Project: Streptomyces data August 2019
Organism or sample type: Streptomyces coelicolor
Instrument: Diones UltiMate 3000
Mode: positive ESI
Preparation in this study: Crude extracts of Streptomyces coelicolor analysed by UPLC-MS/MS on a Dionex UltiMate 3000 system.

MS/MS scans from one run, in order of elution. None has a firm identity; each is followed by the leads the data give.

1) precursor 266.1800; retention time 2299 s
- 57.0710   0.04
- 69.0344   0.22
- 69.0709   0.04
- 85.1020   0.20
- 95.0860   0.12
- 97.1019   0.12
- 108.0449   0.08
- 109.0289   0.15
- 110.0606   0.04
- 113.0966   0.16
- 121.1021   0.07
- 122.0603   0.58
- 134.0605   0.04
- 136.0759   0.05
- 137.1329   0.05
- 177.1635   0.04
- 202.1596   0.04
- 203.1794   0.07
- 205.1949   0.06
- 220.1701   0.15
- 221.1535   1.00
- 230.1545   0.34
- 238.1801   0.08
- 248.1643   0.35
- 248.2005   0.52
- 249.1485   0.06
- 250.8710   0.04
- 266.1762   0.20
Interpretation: Low-mass fragments fit 85.1020 C6H13+.

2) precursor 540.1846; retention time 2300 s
- 164.0824   0.04
- 259.1013   0.04
- 349.1542   0.16 C21H21N2O3+
- 351.1358   0.07 C20H19N2O4+
- 359.1389   0.18 C22H19N2O3+
- 365.1345   0.05
- 377.1039   0.04
- 377.1497   1.00 C22H21N2O4+
- 378.2413   0.04
- 391.1501   0.26
- 394.1638   0.04
- 409.1223   0.09 C22H21N2O4S+
- 435.1368   0.06
Interpretation: Best ion formula, uncertain: C27H30N3O7S+. Confidence 0.68.

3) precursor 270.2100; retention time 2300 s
- 67.0551   0.10 C5H7+
- 81.0707   0.51 C6H9+
- 84.0453   0.12 C4H6NO+
- 93.0706   0.14 C7H9+
- 95.0862   0.95 C7H11+
- 99.0810   0.10 C6H11O+
- 107.0862   0.10 C8H11+
- 110.0606   0.28 C6H8NO+
- 111.0445   0.20 C6H7O2+
- 119.0860   0.05 C9H11+
- 121.0650   0.19 C8H9O+
- 121.1016   0.17 C9H13+
- 133.1015   0.11 C10H13+
- 135.1173   0.11 C10H15+
- 137.1329   0.10 C10H17+
- 138.0915   0.47 C8H12NO+
- 139.0750   0.17 C8H11O2+
- 152.1073   0.08 C9H14NO+
- 153.0909   0.08 C9H13O2+
- 164.1068   0.13
- 173.1325   0.09 C13H17+ (C2H11NO3 lost)
- 175.1481   0.51 C13H19+ (C2H9NO3 lost)
- 189.1640   0.12 C14H21+ (CH7NO3 lost)
- 199.1490   0.19 C15H19+ (H9NO3 lost)
- 217.1585   0.38 C15H21O+ (2 H2O + NH3 lost)
- 234.1852   1.00 C15H24NO+ (2 H2O lost)
- 235.1693   0.46 C15H23O2+ (H2O + NH3 lost)
- 252.1960   0.47 C15H26NO2+ (H2O lost)
Interpretation: Best ion formula, uncertain: C15H28NO3+. Confidence 0.80.

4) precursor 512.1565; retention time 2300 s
- 69.0345   0.22 C4H5O+
- 76.0225   0.49 C2H6NS+
- 112.0398   0.04
- 118.0325   0.77 C4H8NOS+
- 130.0499   0.34 C5H8NO3+
- 144.0480   0.24 C6H10NOS+
- 146.0274   0.47 C5H8NO2S+
- 150.0374   0.52 C8H8NS+
- 152.0528   0.93 C8H10NS+
- 162.0219   0.31 C5H8NO3S+
- 162.0589   0.05 C6H12NO2S+
- 176.0531   0.75 C10H10NS+
- 186.0583   0.04 C8H12NO2S+
- 188.1069   0.21 C12H14NO+
- 190.0536   0.19 C7H12NO3S+
- 203.0637   0.06 C11H11N2S+
- 204.0481   0.56 C11H10NOS+
- 204.0695   0.32 C8H14NO3S+
- 218.0643   0.06 C12H12NOS+
- 220.0790   0.53 C12H14NOS+
- 221.0746   1.00 C11H13N2OS+
- 239.0837   0.04
- 260.0567   0.04
- 263.0853   0.47
- 281.0957   0.37
- 307.1134   0.05 C15H19N2O3S+
- 335.1250   0.04
- 349.1205   0.09 C20H17N2O4+
Interpretation: Best ion formula, uncertain: C22H30N3O7S2+. Confidence 0.62.

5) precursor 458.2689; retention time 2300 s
- 53.0403   0.03
- 83.0324   0.03
- 86.0970   0.03
- 95.0613   0.07 C5H7N2+
- 135.0552   0.05 C7H7N2O+
- 166.0511   0.04
- 175.0866   0.06 C10H11N2O+
- 177.0665   0.18 C9H9N2O2+
- 219.0772   0.13 C11H11N2O3+
- 364.1931   0.04
- 391.2016   0.05 C24H27N2O3+ (CH9NO2 lost)
- 409.2132   0.04
- 440.2556   0.05 C25H34N3O4+ (H2O lost)
- 441.2380   1.00 C25H33N2O5+ (NH3 lost)
- 458.2655   0.12 C25H36N3O5+ precursor
Interpretation: The ion is C25H36N3O5+. This scan alone may not settle the call. Confidence 0.95.

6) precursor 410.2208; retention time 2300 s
- 80.0099   0.02
- 163.0487   0.02
- 264.1959   0.22 C16H26NO2+
- 300.1957   0.13 C19H26NO2+
- 302.2117   0.21 C19H28NO2+
- 318.2061   0.73 C19H28NO3+ (C2H4O4 lost)
- 328.1918   0.21 C20H26NO3+ (CH6O4 lost)
- 328.2257   0.03
- 330.2053   0.04
- 346.2010   1.00 C20H28NO4+ (CH2O2 + H2O lost)
- 356.1852   0.32 C21H26NO4+ (3 H2O lost)
- 374.1966   0.43 C21H28NO5+ (2 H2O lost)
- 392.2039   0.18
- 397.8976   0.02
Interpretation: Likely formula C21H31NO7 ([M+H]+, ion C21H32NO7+). Confidence 0.89.

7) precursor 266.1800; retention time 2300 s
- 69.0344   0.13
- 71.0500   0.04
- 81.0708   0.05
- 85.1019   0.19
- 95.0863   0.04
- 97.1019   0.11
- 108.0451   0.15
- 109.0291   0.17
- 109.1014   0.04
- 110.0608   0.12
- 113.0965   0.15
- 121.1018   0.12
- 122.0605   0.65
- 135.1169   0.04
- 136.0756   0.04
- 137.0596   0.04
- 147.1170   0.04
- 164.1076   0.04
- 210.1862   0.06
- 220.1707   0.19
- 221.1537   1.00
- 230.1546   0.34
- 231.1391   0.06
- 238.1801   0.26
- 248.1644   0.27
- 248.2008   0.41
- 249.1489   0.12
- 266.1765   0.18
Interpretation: Low-mass fragments fit 85.1019 C6H13+.

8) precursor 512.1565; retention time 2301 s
- 69.0345   0.26 C4H5O+
- 76.0224   0.38 C2H6NS+
- 112.0398   0.05 C5H6NO2+
- 118.0327   0.76 C4H8NOS+
- 130.0501   0.35 C5H8NO3+
- 144.0475   0.25 C6H10NOS+
- 146.0272   0.59 C5H8NO2S+
- 150.0373   0.62 C8H8NS+
- 152.0529   0.87 C8H10NS+
- 162.0222   0.28 C5H8NO3S+
- 162.0582   0.13 C6H12NO2S+
- 168.0480   0.05 C8H10NOS+
- 176.0530   0.66 C10H10NS+
- 178.0321   0.04 C9H8NOS+
- 186.0592   0.04 C8H12NO2S+
- 188.1069   0.22 C12H14NO+
- 190.0535   0.17 C7H12NO3S+
- 203.0641   0.09 C11H11N2S+
- 204.0483   0.61 C11H10NOS+
- 204.0692   0.34 C8H14NO3S+
- 220.0789   0.60 C12H14NOS+
- 221.0527   0.04
- 221.0744   1.00 C11H13N2OS+
- 245.0747   0.05 C13H13N2OS+
- 263.0850   0.58
- 281.0956   0.40
- 307.1119   0.09 C15H19N2O3S+
- 349.1217   0.05 C17H21N2O4S+
Interpretation: Best ion formula, uncertain: C22H30N3O7S2+. Confidence 0.62.

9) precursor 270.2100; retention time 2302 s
- 67.0552   0.13 C5H7+
- 81.0707   0.46 C6H9+
- 84.0454   0.11 C4H6NO+
- 93.0705   0.12 C7H9+
- 95.0862   1.00 C7H11+
- 99.0811   0.07 C6H11O+
- 100.0399   0.13 C4H6NO2+
- 107.0862   0.12 C8H11+
- 110.0607   0.16 C6H8NO+
- 111.0448   0.18 C6H7O2+
- 119.0860   0.07 C9H11+
- 121.0654   0.13 C8H9O+
- 121.1017   0.16 C9H13+
- 133.1018   0.07 C10H13+
- 135.0808   0.05 C9H11O+
- 137.1328   0.13 C10H17+
- 138.0917   0.40 C8H12NO+
- 139.0758   0.16 C8H11O2+
- 152.1074   0.12 C9H14NO+
- 164.1077   0.13
- 175.1482   0.61 C13H19+ (C2H9NO3 lost)
- 189.1648   0.13 C14H21+ (CH7NO3 lost)
- 199.1482   0.22 C15H19+ (H9NO3 lost)
- 217.1590   0.34 C15H21O+ (2 H2O + NH3 lost)
- 234.1853   0.87 C15H24NO+ (2 H2O lost)
- 235.1695   0.55 C15H23O2+ (H2O + NH3 lost)
- 252.1958   0.49 C15H26NO2+ (H2O lost)
- 253.1794   0.05 C15H25O3+ (NH3 lost)
Interpretation: Best ion formula, uncertain: C15H28NO3+. Confidence 0.80.

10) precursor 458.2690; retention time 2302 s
- 73.9205   0.02
- 80.0462   0.02
- 95.0609   0.11 C5H7N2+
- 135.0553   0.03
- 167.0813   0.03
- 175.0866   0.14 C10H11N2O+
- 177.0661   0.21 C9H9N2O2+
- 219.0771   0.14 C11H11N2O3+
- 259.1702   0.03
- 391.2017   0.04 C24H27N2O3+ (CH9NO2 lost)
- 440.2568   0.04
- 441.2385   1.00 C25H33N2O5+ (NH3 lost)
- 458.2661   0.11 C25H36N3O5+ precursor
Interpretation: The ion is C25H36N3O5+. This scan alone may not settle the call. Confidence 0.94.

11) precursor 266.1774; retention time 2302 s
- 67.0553   0.04 C5H7+
- 69.0345   0.16 C4H5O+
- 71.0501   0.06 C4H7O+
- 81.0705   0.05 C6H9+
- 85.1021   0.18 C6H13+
- 95.0861   0.10 C7H11+
- 97.1020   0.05 C7H13+
- 108.0450   0.12 C6H6NO+
- 109.0291   0.15 C6H5O2+
- 109.1020   0.03
- 110.0607   0.04
- 113.0966   0.22 C7H13O+
- 121.1013   0.05 C9H13+
- 122.0604   0.64 C7H8NO+
- 137.0594   0.04
- 147.1173   0.03
- 183.1389   0.03
- 202.1589   0.04 C14H20N+ (CH2O2 + H2O lost)
- 210.1852   0.05 C13H24NO+ (C2O2 lost)
- 220.1688   0.19
- 221.1538   1.00 C14H21O2+ (CH3NO lost)
- 230.1544   0.32 C15H20NO+ (2 H2O lost)
- 231.1387   0.05 C15H19O2+ (H2O + NH3 lost)
- 238.1796   0.30 C14H24NO2+ (CO lost)
- 248.1644   0.26 C15H22NO2+ (H2O lost)
- 248.2009   0.46
- 249.1488   0.12 C15H21O3+ (NH3 lost)
- 266.1764   0.19 C15H24NO3+ precursor
Interpretation: Likely formula C15H23NO3 ([M+H]+, ion C15H24NO3+). Confidence 0.82.

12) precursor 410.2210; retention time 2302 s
- 51.9595   0.02
- 71.9987   0.02
- 79.8713   0.02
- 137.0402   0.03
- 161.0231   0.03
- 264.1954   0.22 C16H26NO2+
- 300.1965   0.15 C19H26NO2+
- 302.2122   0.12 C19H28NO2+
- 318.2066   0.76 C19H28NO3+ (C2H4O4 lost)
- 328.1911   0.22 C20H26NO3+ (CH6O4 lost)
- 330.2069   0.06 C20H28NO3+ (CH4O4 lost)
- 346.2010   1.00 C20H28NO4+ (CH2O2 + H2O lost)
- 356.1855   0.31 C21H26NO4+ (3 H2O lost)
- 370.4167   0.03
- 374.1965   0.48 C21H28NO5+ (2 H2O lost)
- 392.2045   0.17
Interpretation: Likely formula C21H31NO7 ([M+H]+, ion C21H32NO7+). Confidence 0.89.

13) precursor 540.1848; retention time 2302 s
- 167.8884   0.07
- 214.8294   0.08
- 359.1415   0.09
- 377.1486   1.00
- 391.1487   0.16 C23H23N2O2S+
- 409.1174   0.11
- 485.9210   0.08
Interpretation: Best ion formula, uncertain: C27H30N3O7S+. Confidence 0.68.

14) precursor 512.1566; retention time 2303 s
- 69.0345   0.21 C4H5O+
- 76.0225   0.44 C2H6NS+
- 112.0399   0.08 C5H6NO2+
- 118.0325   0.76 C4H8NOS+
- 130.0502   0.25 C5H8NO3+
- 144.0481   0.23 C6H10NOS+
- 146.0271   0.54 C5H8NO2S+
- 150.0374   0.61 C8H8NS+
- 152.0529   0.80 C8H10NS+
- 162.0219   0.31 C5H8NO3S+
- 162.0584   0.15 C6H12NO2S+
- 168.0482   0.08 C8H10NOS+
- 176.0528   0.70 C10H10NS+
- 178.0325   0.09 C9H8NOS+
- 186.0589   0.11 C8H12NO2S+
- 188.1072   0.18 C12H14NO+
- 190.0541   0.14 C7H12NO3S+
- 193.0803   0.07 C10H13N2S+
- 203.0637   0.09 C11H11N2S+
- 204.0483   0.62 C11H10NOS+
- 204.0694   0.41 C8H14NO3S+
- 218.0640   0.07 C12H12NOS+
- 220.0792   0.57 C12H14NOS+
- 221.0743   1.00 C11H13N2OS+
- 263.0847   0.56
- 281.0955   0.38
- 307.1112   0.06 C15H19N2O3S+
- 349.1223   0.08 C17H21N2O4S+
Interpretation: Best ion formula, uncertain: C22H30N3O7S2+. Confidence 0.62.

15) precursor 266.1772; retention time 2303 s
- 57.0710   0.05 C4H9+
- 69.0345   0.21 C4H5O+
- 71.0503   0.08 C4H7O+
- 81.0709   0.08 C6H9+
- 85.1021   0.16 C6H13+
- 95.0863   0.13 C7H11+
- 97.1020   0.04 C7H13+
- 107.0859   0.05 C8H11+
- 108.0450   0.11 C6H6NO+
- 109.0290   0.16 C6H5O2+
- 110.0607   0.09 C6H8NO+
- 113.0965   0.20 C7H13O+
- 122.0603   0.71 C7H8NO+
- 137.1323   0.04 C10H17+
- 147.1170   0.09 C11H15+
- 164.1072   0.04 C10H14NO+
- 202.1587   0.04 C14H20N+ (CH2O2 + H2O lost)
- 203.1798   0.04
- 210.1857   0.12 C13H24NO+ (C2O2 lost)
- 220.1698   0.13 C14H22NO+ (CH2O2 lost)
- 221.1535   1.00 C14H21O2+ (CH3NO lost)
- 230.1540   0.32 C15H20NO+ (2 H2O lost)
- 231.1378   0.05 C15H19O2+ (H2O + NH3 lost)
- 238.1801   0.39 C14H24NO2+ (CO lost)
- 248.1650   0.37 C15H22NO2+ (H2O lost)
- 248.2007   0.45
- 249.1489   0.13 C15H21O3+ (NH3 lost)
- 266.1761   0.19 C15H24NO3+ precursor
Interpretation: Likely formula C15H23NO3 ([M+H]+, ion C15H24NO3+). Confidence 0.83.
